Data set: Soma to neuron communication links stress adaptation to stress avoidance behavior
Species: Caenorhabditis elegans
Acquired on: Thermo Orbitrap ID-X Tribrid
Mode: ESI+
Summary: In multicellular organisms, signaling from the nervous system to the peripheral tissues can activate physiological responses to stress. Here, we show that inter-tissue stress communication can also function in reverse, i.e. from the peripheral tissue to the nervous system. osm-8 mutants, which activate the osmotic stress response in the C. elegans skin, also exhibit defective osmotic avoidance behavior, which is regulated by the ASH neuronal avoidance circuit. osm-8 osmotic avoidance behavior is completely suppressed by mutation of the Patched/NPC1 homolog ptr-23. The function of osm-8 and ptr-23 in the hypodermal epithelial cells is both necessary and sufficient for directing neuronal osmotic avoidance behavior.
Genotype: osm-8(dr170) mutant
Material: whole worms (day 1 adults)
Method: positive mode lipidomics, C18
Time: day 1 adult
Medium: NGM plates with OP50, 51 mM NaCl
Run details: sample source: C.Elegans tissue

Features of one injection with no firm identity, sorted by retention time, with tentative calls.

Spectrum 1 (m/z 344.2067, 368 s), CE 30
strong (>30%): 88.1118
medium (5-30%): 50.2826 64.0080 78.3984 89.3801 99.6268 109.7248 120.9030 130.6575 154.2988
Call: Best ion formula, uncertain: C17H30NO6+. Another ion of the same compound would help confirm this. Some main peaks are unassigned, so the spectrum may be mixed. The spectrum may be mixed.

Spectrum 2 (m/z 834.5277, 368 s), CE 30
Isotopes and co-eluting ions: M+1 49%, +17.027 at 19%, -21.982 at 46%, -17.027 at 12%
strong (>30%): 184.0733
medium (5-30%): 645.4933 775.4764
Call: Best ion formula, uncertain: C46H77NO10P+.
Assigned peaks: 184.0733 = C5H15NO4P+

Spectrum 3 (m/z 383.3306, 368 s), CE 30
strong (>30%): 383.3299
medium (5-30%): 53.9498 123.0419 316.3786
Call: Best ion formula, uncertain: C27H43O+. This scan alone may not settle the call. The spectrum may be mixed.
